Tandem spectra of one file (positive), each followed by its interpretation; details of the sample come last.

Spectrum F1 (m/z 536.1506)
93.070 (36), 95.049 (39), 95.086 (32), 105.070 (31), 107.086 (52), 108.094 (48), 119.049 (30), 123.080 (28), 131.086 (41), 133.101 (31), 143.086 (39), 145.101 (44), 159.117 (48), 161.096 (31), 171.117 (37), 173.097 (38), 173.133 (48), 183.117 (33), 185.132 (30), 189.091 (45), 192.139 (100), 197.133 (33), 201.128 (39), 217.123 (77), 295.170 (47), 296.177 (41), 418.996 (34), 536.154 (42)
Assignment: Fragments with one fitting formula: 173.133 C13H17+, 171.117 C13H15+, 159.117 C12H15+, 145.101 C11H13+, 143.086 C11H11+, 133.101 C10H13+, 131.086 C10H11+, 123.080 C8H11O+, 107.086 C8H11+, 105.070 C8H9+, 95.086 C7H11+, 95.049 C6H7O+, 93.070 C7H9+. tR 7.9 min.

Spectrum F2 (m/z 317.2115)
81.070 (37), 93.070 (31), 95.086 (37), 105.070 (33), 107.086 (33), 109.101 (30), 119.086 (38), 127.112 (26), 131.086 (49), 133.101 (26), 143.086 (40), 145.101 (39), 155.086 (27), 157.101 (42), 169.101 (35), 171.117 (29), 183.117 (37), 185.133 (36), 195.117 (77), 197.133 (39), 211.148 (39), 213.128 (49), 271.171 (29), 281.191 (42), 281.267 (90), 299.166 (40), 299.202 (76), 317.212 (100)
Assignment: Ion formula C20H29O3+; adduct and structure open. tR 8.9 min.
Annotated peaks: 81.070: C6H9+; 93.070: C7H9+; 95.086: C7H11+; 105.070: C8H9+; 107.086: C8H11+; 109.101: C8H13+; 119.086: C9H11+; 127.112: C8H15O+; 131.086: C10H11+; 133.101: C10H13+; 143.086: C11H11+; 145.101: C11H13+; 155.086: C12H11+; 157.101: C12H13+; 169.101: C13H13+; 171.117: C13H15+; 183.117: C14H15+; 185.133: C14H17+; 197.133: C15H17+; 211.148: C16H19+; 213.128: C15H17O+; 281.191: C20H25O+ (2 H2O lost); 299.202: C20H27O2+ (H2O lost); 317.212: C20H29O3+ precursor

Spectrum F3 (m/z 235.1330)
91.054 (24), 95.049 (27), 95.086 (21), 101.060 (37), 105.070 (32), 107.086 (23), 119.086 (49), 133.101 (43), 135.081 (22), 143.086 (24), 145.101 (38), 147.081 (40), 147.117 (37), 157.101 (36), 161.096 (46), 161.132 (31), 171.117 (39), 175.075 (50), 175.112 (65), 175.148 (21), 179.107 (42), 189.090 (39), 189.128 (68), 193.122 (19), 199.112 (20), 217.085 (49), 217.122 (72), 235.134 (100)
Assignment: Ion formula C14H19O3+; adduct and structure open. tR 14.4 min.
Annotated peaks: 91.054: C7H7+; 95.049: C6H7O+; 95.086: C7H11+; 101.060: C5H9O2+; 105.070: C8H9+; 107.086: C8H11+; 119.086: C9H11+; 133.101: C10H13+; 135.081: C9H11O+; 143.086: C11H11+ (C3H8O3 lost); 145.101: C11H13+ (C3H6O3 lost); 147.081: C10H11O+ (C4H8O2 lost); 147.117: C11H15+ (C3H4O3 lost); 157.101: C12H13+ (C2H6O3 lost); 161.096: C11H13O+ (C3H6O2 lost); 161.132: C12H17+ (C2H2O3 lost); 171.117: C13H15+ (CH2O2 + H2O lost); 175.075: C11H11O2+ (C3H8O lost); 175.112: C12H15O+ (C2H4O2 lost); 179.107: C11H15O2+ (C3H4O lost); 189.090: C12H13O2+ (C2H6O lost); 189.128: C13H17O+ (CH2O2 lost); 193.122: C12H17O2+ (C2H2O lost); 199.112: C14H15O+ (2 H2O lost); 235.134: C14H19O3+ precursor

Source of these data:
Source given for the study: environmental samples
Acquired on: Q Exactive
Study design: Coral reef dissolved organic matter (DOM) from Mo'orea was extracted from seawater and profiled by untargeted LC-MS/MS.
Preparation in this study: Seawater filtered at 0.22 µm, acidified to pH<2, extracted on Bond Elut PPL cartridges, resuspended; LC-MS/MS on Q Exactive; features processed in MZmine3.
Method: Q Exactive LC-MS/MS, PPL extract
Material: seawater DOM (PPL extract)
Setting: coral reef, Mo'orea
Dataset: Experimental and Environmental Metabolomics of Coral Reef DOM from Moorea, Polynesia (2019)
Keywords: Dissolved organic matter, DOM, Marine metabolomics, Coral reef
